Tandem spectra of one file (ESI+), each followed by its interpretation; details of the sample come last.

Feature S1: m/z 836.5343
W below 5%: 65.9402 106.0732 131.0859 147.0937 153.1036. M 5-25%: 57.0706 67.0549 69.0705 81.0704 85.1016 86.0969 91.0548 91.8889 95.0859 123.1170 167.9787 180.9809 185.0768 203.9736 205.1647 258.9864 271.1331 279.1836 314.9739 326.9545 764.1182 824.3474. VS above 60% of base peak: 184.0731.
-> Fragments with one fitting formula: 123.1170 C9H15+, 95.0859 C7H11+, 91.0548 C7H7+, 86.0969 C5H12N+, 85.1016 C6H13+, 81.0704 C6H9+. No confident formula. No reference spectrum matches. RT = 7.1 min

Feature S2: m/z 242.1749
W below 5%: 125.0963 [C8H13O+ (C5H11NO2 lost)] 149.1931. M 5-25%: 70.0657 [C4H8N+ (C9H16O3 lost)] 86.0967 [C5H12N+ (C8H12O3 lost)] 95.0860 [C7H11+ (C6H13NO3 lost)] 121.1010 [C9H13+ (C4H11NO3 lost)] 123.0807 [C8H11O+ (C5H13NO2 lost)] 154.9979 159.9690 232.0352. S 25-60%: 182.1539 [C11H20NO+ (C2H4O2 lost)]. VS above 60% of base peak: 242.1748 [precursor].
-> Best ion formula, uncertain: C13H24NO3+. RT = 3.1 min

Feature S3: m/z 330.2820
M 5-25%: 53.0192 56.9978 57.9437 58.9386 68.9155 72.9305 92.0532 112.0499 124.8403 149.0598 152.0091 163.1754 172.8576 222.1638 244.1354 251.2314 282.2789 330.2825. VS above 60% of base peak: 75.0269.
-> Precursor loses CH4S to 282.2789. Tentative formulas, best first: C19H40NOS+ 0.11. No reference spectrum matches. RT = 7.0 min

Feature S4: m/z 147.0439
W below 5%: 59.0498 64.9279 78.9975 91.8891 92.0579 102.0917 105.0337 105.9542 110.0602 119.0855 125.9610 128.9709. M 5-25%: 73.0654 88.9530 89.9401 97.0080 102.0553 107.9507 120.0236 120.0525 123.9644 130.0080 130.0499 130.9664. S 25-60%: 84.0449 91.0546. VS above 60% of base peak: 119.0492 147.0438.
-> Ion formula C9H7O2+; adduct and structure open. RT = 1.8 min

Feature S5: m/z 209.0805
M 5-25%: 84.9602 91.0546 [C7H7+ benzyl/tropylium] 93.0703 [C7H9+ (C4H4O4 lost)] 103.0545 [C8H7+ (C3H6O4 lost)] 105.0703 [C8H9+ (C3H4O4 lost)] 107.0493 [C7H7O+ (C4H6O3 lost)] 117.0336 [C8H5O+ (C3H8O3 lost)] 119.0856 [C9H11+ (C2H2O4 lost)] 123.0441 [C7H7O2+ (C4H6O2 lost)] 123.0805 [C8H11O+ (C3H2O3 lost)] 131.0491 [C9H7O+ (C2H6O3 lost)] 133.1011 146.0307 151.0754 [C9H11O2+ (C2H2O2 lost)] 153.0547 [C8H9O3+ from *c1cc(OC)c(O)c(OC)c1] 163.0753 [C10H11O2+ (CH2O2 lost)] 178.0574 181.0860 [C10H13O3+ (CO lost)] 192.0732 193.0855. S 25-60%: 121.0649 [C8H9O+ (C3H4O3 lost)] 145.0283 [C9H5O2+ (C2H8O2 lost)] 179.0701 [C10H11O3+ (CH2O lost)] 191.0700 [C11H11O3+ (H2O lost)]. VS above 60% of base peak: 55.0186 [C3H3O+ (C8H10O3 lost)] 149.0596 [C9H9O2+ (C2H4O2 lost)] 177.0544 [C10H9O3+ feruloyl acylium] 209.0806 [precursor].
-> [M+H]+ of C11H12O4, probably Sinapaldehyde, COc1cc(C=CC=O)cc(OC)c1O. RT = 3.0 min.
Ranked candidates for C11H12O4 [M+H]+: 0.81 Sinapaldehyde, COc1cc(C=CC=O)cc(OC)c1O; 0.19 not listed

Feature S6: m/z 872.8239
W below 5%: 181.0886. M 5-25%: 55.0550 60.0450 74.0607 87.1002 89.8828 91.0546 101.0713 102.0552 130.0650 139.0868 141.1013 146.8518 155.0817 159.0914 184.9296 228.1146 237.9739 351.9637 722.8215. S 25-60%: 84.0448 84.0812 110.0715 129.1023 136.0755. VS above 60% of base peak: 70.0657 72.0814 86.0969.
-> Fragments with one fitting formula: 155.0817 C7H11N2O2+, 139.0868 C7H11N2O+, 136.0755 C8H10NO+, 130.0650 C9H8N+, 129.1023 C6H13N2O+, 110.0715 C5H8N3+, 102.0552 C4H8NO2+, 101.0713 C4H9N2O+, 91.0546 C7H7+, 86.0969 C5H12N+, 84.0812 C5H10N+, 84.0448 C4H6NO+, 72.0814 C4H10N+. No confident formula. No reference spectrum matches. RT = 3.4 min

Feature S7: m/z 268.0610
W below 5%: 53.0625 107.0733 112.0149 143.8484 165.1231 187.1199. M 5-25%: 206.0740 268.0602 [precursor]. S 25-60%: 136.0755 [C8H10NO+ (C2H3F3OS lost)]. VS above 60% of base peak: 205.0707 [C9H10F3NO+•].
-> [M+H]+ of C10H12F3NO2S, probably Cc1c(OCC(F)(F)F)ccnc1CS(C)=O. Likely class: Pyridines and derivatives. RT = 1.9 min.
Ranked candidates for C10H12F3NO2S [M+H]+: 0.78 Cc1c(OCC(F)(F)F)ccnc1CS(C)=O; 0.22 not listed

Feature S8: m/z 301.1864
M 5-25%: 60.0563 70.0657 [C4H8N+] 85.0289 [C4H5O2+] 97.0288 [C5H5O2+] 105.1171 116.0708 [C5H10NO2+ (C8H15N3O2 lost)] 116.9259 128.0788 134.9225 158.0656 182.0810 [C9H12NO3+ (C4H13N3O lost)] 201.1556 254.9511 282.7495 284.1607 [C13H22N3O4+ (NH3 lost)]. S 25-60%: 127.0753 [C7H11O2+ (C6H14N4O2 lost)] 140.0704 [C7H10NO2+ (C6H15N3O2 lost)] 158.0920 [C6H12N3O2+ (C7H13NO2 lost)] 175.1188 [C6H15N4O2+ (C7H10O2 lost)]. VS above 60% of base peak: 301.1865 [precursor].
-> Likely formula C13H24N4O4 ([M+H]+, ion C13H25N4O4+). RT = 1.1 min

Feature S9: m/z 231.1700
M 5-25%: 55.0550 [C4H7+ (C7H16N2O3 lost)] 66.0420 73.0847 75.1002 84.9600 100.9024 114.9688 156.0705 164.9297 191.9344. VS above 60% of base peak: 72.0814 [C4H10N+ (C7H13NO3 lost)] 74.0970 [C4H12N+ (C7H11NO3 lost)].
-> Likely formula C11H22N2O3 ([M+H]+, ion C11H23N2O3+). Likely class: Carboxylic acids and derivatives. This scan alone may not settle the call. RT = 1.2 min.
Ranked candidates for C11H22N2O3 [M+H]+: 0.07 Valylleucine, CC(C)CC(NC(=O)C(N)C(C)C)C(=O)O; 0.04 ValylIsoleucine, CCC(C)C(NC(=O)C(N)C(C)C)C(=O)O; 0.89 not listed

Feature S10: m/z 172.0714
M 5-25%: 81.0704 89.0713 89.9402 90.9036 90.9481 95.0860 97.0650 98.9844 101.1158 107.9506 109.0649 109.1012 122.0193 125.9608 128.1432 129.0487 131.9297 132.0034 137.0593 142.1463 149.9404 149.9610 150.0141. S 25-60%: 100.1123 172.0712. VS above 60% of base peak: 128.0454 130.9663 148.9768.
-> [M+H]+ of C6H9N3O3, probably Metronidazole, Cc1ncc([N+](=O)[O-])n1CCO. Some main peaks are unassigned, so the spectrum may be mixed. RT = 0.7 min

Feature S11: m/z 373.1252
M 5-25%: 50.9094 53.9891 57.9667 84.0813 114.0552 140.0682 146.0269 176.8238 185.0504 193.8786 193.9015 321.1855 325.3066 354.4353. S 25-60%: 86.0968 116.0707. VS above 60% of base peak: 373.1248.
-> Fragments with one fitting formula: 116.0707 C5H10NO2+, 114.0552 C5H8NO2+, 86.0968 C5H12N+, 84.0813 C5H10N+. No confident formula. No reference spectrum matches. RT = 2.2 min

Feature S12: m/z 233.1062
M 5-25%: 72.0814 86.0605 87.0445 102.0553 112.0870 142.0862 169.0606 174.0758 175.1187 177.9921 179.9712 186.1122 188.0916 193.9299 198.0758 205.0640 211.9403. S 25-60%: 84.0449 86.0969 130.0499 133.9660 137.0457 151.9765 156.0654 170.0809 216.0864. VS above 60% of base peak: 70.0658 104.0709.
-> Fragments with one fitting formula: 142.0862 C7H12NO2+, 112.0870 C5H10N3+, 104.0709 C4H10NO2+, 102.0553 C4H8NO2+, 87.0445 C4H7O2+, 86.0969 C5H12N+, 86.0605 C4H8NO+, 84.0449 C4H6NO+, 72.0814 C4H10N+. No confident formula. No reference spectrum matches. RT = 0.3 min

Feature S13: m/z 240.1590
W below 5%: 69.0341 69.0705 [C5H9+ (C8H13NO3 lost)] 83.0861 87.0447 [C4H7O2+ (C9H15NO lost)] 106.0372 109.1016 111.1171 [C8H15+ (C5H7NO3 lost)] 119.0858 126.1277 137.0961 [C9H13O+ (C4H9NO2 lost)] 155.1259 159.9693 166.1226 195.1572. M 5-25%: 59.0499 [C3H7O+ (C10H15NO2 lost)] 86.0605 [C4H8NO+ (C9H14O2 lost)] 100.1124 [C6H14N+ (C7H8O3 lost)] 105.0337 [C7H5O+ (C6H17NO2 lost)] 154.1225 [C9H16NO+ (C4H6O2 lost)] 163.0754 [C10H11O2+ (C3H11NO lost)] 164.0787 166.0860 [C9H12NO2+ (C4H10O lost)] 194.1537 [C12H20NO+ (CH2O2 lost)] 223.1522 240.1589 [precursor]. VS above 60% of base peak: 222.1485 [C13H20NO2+ (H2O lost)].
-> Likely formula C13H21NO3 ([M+H]+, ion C13H22NO3+). RT = 4.0 min

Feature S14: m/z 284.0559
W below 5%: 65.9844 99.0443 101.0601 109.0651 114.0552 122.0601 130.0862 [C6H12NO2+ (C4HF3OS lost)] 133.1009 137.0790 147.0807 165.8998 192.2303 224.1646 267.1696. M 5-25%: 70.0656 [C4H8N+] 82.0656 [C5H8N+] 84.0813 [C5H10N+ (C5H3F3O3S lost)] 86.0969 [C5H12N+ (C5HF3O3S lost)] 123.0416 [C5H6F3+ (C5H7NO3S lost)] 141.0907 [C8H13O2+ (C2F3NOS lost)] 206.0742 220.0576 [C9H9F3NO2+ (CH4OS lost)] 237.1959 249.1595. S 25-60%: 136.0756 [C8H10NO+ (C2H3F3O2S lost)]. VS above 60% of base peak: 205.0706 [C9H10F3NO+•] 284.0557 [precursor].
-> Tentatively Cc1c(OCC(F)(F)F)ccnc1CS(=O)CO or a related isomer (C10H12F3NO3S, [M+H]+). RT = 2.8 min.
Ranked candidates for C10H12F3NO3S [M+H]+: 0.18 Cc1c(OCC(F)(F)F)ccnc1CS(=O)CO; 0.07 Cc1c(OCC(F)(F)F)ccnc1CS(C)(=O)=O; 0.75 not listed

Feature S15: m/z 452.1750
W below 5%: 59.0499 70.0657 98.0321 166.0581 238.0785 259.0814. M 5-25%: 57.0343 [C3H5O+] 109.0285 [C6H5O2+] 116.0424 127.0390 [C6H7O3+] 133.0284 [C8H5O2+] 142.0579 145.0494 [C6H9O4+] 150.0760 [C5H12NO4+] 166.0860 [C9H12NO2+] 177.0544 [C10H9O3+] 207.0647 [C11H11O4+] 219.0647 [C12H11O4+] 237.0756 [C12H13O5+] 267.0859. S 25-60%: 69.0341 [C4H5O+] 85.0289 [C4H5O2+] 87.0445 [C4H7O2+] 141.0544 [C7H9O3+] 165.0544 [C9H9O3+]. VS above 60% of base peak: 97.0287 [C5H5O2+] 115.0391 [C5H7O3+] 133.0495 [C5H9O4+].
-> Tentatively COc1cc(OC2OC(COC3OCC(O)(CO)C3O)C(O)C(O)C2O)ccc1O or a related isomer (C18H26O12, [M+NH4]+). RT = 0.5 min.
Ranked candidates for C18H26O12 [M+NH4]+: 0.32 COc1cc(OC2OC(COC3OCC(O)(CO)C3O)C(O)C(O)C2O)ccc1O; 0.05 COc1cc(OC2OC(CO)C(O)C(O)C2OC2OCC(O)(CO)C2O)ccc1O; 0.63 not listed

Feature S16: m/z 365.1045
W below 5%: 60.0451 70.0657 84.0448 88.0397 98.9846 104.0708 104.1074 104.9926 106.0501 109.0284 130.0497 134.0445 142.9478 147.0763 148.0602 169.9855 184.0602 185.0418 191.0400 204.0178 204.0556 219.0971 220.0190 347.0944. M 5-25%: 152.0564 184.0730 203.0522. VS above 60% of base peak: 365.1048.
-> Precursor loses H2O to 347.0944, C6H10O5 to 203.0522, C6H12O6 to 185.0418. Fragments with one fitting formula: 147.0763 C5H11N2O3+, 130.0497 C5H8NO3+, 109.0284 C6H5O2+, 106.0501 C3H8NO3+, 104.1074 C5H14NO+, 104.0708 C4H10NO2+, 88.0397 C3H6NO2+, 84.0448 C4H6NO+. No confident formula. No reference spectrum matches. RT = 0.3 min

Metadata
Organism: Homo sapiens
Instrument: Q Exactive
Study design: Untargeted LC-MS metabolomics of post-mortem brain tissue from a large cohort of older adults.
Material: brain tissue
Project: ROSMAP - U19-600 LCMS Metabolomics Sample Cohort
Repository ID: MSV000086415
